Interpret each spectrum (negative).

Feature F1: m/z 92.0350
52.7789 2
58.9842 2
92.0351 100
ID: Ion formula probably C2H6NO3-. This scan alone may not settle the call. RT 18.2 min. Energy setting: 40.

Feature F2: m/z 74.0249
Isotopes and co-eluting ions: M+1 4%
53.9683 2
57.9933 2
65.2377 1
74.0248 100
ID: Ion formula probably C2H4NO2-. This ion alone may not settle the call. RT 18.2 min. Energy setting: 40.

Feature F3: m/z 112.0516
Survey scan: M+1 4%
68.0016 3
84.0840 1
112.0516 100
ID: The ion is C4H6N3O-. This scan alone may not settle the call. RT 18.5 min. Energy setting: 40.
Peaks:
  112.0516 C4H6N3O- precursor
  68.0016 C2N2O-•

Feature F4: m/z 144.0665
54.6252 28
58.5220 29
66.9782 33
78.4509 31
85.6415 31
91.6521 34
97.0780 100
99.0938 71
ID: The ion is C6H10NO3-. Much of the strong signal is not assigned to this ion. The spectrum may be mixed. RT 18.3 min. Energy setting: 40.

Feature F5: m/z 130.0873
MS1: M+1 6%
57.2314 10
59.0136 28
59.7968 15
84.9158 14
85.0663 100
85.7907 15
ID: The ion is C6H12NO2-. RT 18.0 min. Energy setting: 40.
Peaks:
  85.0663 C5H9O- (loss of CH3NO)
  59.0136 C2H3O2- (loss of C4H9N)

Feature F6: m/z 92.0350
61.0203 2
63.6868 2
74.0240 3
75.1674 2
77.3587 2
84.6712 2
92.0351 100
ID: Ion formula probably C2H6NO3-. This scan alone may not settle the call. RT 18.4 min. Energy setting: 40.

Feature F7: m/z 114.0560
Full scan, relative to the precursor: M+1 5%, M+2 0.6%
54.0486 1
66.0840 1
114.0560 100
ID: The ion is C5H8NO2-. This scan alone may not settle the call. RT 18.2 min. Energy setting: 40.

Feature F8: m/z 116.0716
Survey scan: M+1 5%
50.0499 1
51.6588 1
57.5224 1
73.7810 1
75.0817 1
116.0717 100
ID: Ion formula probably C5H10NO2-. This scan alone may not settle the call. RT 18.0 min. Energy setting: 40.

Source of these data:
Organism or sample type: Mus musculus
Acquired on: Thermo Q Exactive Orbitrap
Study design: Mouse embryonic stem cell derived eye organoids were analysed by LC-MS/MS without isotopic labeling to document the natural abundance of isotopic carbons in metabolites. Three biologically independent samples were collected with no treatment.
Treatment: none (no isotopic labeling)
Genotype: wild type
Material: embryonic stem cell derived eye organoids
Extract: 80% methanol
Strain: Rx-GFP knock-in EB5 embryonic stem cell line
Project: Natural abundance of isotopic metabolite detection in mouse eye orgnaoids.
